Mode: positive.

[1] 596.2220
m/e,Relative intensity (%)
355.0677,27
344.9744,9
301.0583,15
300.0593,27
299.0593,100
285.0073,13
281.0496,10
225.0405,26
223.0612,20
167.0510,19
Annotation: Likely siloxane background ion. Eluted at 520 s.

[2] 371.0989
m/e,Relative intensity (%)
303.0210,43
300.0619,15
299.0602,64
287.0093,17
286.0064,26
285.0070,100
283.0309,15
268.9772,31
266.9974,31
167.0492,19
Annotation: Likely siloxane background ion. Eluted at 522 s.

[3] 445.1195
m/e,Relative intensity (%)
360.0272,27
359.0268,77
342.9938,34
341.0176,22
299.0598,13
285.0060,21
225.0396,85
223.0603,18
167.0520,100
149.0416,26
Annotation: Likely siloxane background ion. Eluted at 522 s.

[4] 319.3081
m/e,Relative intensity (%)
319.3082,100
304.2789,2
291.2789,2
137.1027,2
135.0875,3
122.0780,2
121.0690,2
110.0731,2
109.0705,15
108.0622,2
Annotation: Ion formula probably C21H39N2+. This scan alone may not settle the call. Eluted at 524 s.

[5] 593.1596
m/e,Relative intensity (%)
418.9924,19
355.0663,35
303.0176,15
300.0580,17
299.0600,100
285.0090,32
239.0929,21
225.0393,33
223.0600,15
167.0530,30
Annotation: Likely siloxane background ion. Eluted at 525 s.

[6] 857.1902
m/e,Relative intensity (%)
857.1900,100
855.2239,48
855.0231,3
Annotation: Likely siloxane background ion. This scan alone may not settle the call. Eluted at 527 s.

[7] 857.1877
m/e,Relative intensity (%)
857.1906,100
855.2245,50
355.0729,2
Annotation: Likely siloxane background ion. This scan alone may not settle the call. Eluted at 528 s.

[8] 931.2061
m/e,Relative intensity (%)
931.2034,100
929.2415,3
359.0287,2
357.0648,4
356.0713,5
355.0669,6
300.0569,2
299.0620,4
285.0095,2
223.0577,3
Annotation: Likely siloxane background ion. Eluted at 530 s.

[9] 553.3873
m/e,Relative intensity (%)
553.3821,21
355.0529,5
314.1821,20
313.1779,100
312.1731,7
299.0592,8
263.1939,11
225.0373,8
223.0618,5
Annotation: Ion formula probably C30H58NaO5S+. Eluted at 531 s.
Ranked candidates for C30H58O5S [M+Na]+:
Didodecyl 3,3'-sulphinylbispropionate, CCCCCCCCCCCCOC(=O)CC[S+]([O-])CCC(=O)OCCCCCCCCCCCC: 35%
not listed: 65%
Peak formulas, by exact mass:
223.0618 C8H15O5S+
313.1779 C15H30NaO3S+
553.3821 precursor

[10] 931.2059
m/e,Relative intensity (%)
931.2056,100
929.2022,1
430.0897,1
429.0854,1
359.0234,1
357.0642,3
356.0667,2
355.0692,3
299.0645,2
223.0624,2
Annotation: Likely siloxane background ion. Eluted at 541 s.

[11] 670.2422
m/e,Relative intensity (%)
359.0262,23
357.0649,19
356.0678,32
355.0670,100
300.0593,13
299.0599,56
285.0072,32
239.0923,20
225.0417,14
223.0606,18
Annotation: Likely siloxane background ion. Eluted at 541 s.

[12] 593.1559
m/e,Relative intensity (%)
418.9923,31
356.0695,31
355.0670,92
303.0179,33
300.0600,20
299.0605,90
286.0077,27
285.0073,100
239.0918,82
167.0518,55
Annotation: Likely siloxane background ion. Eluted at 543 s.

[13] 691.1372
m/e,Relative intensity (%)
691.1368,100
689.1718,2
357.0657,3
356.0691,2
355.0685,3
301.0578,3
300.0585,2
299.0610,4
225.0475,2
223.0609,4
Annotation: Likely inorganic or metal-containing ion. This scan alone may not settle the call. Eluted at 546 s.

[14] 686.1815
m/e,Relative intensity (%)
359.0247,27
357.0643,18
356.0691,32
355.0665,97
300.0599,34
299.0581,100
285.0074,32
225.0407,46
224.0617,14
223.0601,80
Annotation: Likely siloxane background ion. Eluted at 547 s.

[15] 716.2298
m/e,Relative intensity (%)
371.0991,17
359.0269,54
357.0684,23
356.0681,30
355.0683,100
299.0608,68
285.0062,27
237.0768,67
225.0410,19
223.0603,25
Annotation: Likely siloxane background ion. Eluted at 548 s.

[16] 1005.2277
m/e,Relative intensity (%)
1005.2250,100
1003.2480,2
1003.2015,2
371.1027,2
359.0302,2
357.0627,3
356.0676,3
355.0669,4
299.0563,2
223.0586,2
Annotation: Likely siloxane background ion. Eluted at 549 s.

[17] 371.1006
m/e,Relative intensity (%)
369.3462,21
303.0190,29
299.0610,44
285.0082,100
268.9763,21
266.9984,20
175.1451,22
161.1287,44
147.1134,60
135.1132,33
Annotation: Likely siloxane background ion. This scan alone may not settle the call. Eluted at 549 s.

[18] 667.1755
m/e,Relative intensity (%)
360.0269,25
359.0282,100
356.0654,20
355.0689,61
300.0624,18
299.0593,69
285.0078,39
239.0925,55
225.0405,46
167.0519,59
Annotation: Likely siloxane background ion. Eluted at 551 s.

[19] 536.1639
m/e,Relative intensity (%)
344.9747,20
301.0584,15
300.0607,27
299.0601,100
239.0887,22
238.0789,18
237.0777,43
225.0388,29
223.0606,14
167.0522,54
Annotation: Likely siloxane background ion. This scan alone may not settle the call. Eluted at 556 s.

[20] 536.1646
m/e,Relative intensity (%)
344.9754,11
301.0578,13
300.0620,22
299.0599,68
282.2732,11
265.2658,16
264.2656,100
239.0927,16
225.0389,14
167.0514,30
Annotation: Likely siloxane background ion. This scan alone may not settle the call. Eluted at 561 s.

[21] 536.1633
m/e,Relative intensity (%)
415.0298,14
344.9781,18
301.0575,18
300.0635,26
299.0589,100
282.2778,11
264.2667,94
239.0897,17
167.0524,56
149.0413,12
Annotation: Likely siloxane background ion. Eluted at 562 s.

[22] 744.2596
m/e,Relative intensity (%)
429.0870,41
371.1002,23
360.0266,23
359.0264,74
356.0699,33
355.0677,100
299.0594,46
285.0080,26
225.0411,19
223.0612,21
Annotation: Likely siloxane background ion. Eluted at 565 s.

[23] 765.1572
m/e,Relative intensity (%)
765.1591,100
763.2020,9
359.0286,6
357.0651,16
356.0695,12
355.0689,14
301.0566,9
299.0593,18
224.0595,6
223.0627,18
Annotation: Likely siloxane background ion. This scan alone may not settle the call. Eluted at 566 s.

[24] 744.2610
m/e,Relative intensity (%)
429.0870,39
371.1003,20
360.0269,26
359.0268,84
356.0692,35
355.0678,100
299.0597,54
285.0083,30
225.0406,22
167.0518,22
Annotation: Likely siloxane background ion. Eluted at 567 s.

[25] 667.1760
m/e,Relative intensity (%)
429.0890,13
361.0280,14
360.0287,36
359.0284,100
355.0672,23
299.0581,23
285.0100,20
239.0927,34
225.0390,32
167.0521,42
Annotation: Likely siloxane background ion. Eluted at 568 s.

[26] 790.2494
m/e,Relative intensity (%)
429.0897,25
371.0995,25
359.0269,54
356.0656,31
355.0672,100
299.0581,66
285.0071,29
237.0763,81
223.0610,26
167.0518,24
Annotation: Likely siloxane background ion. Eluted at 572 s.

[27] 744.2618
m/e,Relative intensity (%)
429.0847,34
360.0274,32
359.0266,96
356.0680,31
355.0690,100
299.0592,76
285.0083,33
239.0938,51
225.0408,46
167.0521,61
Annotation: Likely siloxane background ion. Eluted at 572 s.

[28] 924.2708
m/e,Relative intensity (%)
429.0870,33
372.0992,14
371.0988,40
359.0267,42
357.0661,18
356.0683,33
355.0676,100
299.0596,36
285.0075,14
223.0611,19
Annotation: Likely siloxane background ion. Eluted at 578 s.

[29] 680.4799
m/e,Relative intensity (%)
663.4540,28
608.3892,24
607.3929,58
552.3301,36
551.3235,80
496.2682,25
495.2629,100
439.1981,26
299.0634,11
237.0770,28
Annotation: [M+NH4]+ of C42H63O4P, probably Tris(2,4-di-tert-butylphenyl)phosphate, CC(C)(C)c1ccc(OP(=O)(Oc2ccc(C(C)(C)C)cc2C(C)(C)C)Oc2ccc(C(C)(C)C)cc2C(C)(C)C)c(C(C)(C)C)c1. Class: Organic phosphoric acids and derivatives. Eluted at 587 s.
Ranked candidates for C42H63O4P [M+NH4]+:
Tris(2,4-di-tert-butylphenyl)phosphate, CC(C)(C)c1ccc(OP(=O)(Oc2ccc(C(C)(C)C)cc2C(C)(C)C)Oc2ccc(C(C)(C)C)cc2C(C)(C)C)c(C(C)(C)C)c1: 78%
not listed: 22%
Peak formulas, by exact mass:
439.1981 C26H32O4P+
495.2629 C30H40O4P+
551.3235 C34H48O4P+
552.3301 C34H49O4P+•

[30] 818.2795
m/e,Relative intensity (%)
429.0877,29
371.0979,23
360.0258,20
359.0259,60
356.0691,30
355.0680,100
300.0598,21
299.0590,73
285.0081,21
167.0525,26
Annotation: Likely siloxane background ion. Eluted at 593 s.

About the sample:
Source given for the study: animalia
Instrument: maXis
Preparation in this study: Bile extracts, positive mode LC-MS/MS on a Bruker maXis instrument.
Method: positive mode LC-MS/MS, maXis
Material: bile
Project: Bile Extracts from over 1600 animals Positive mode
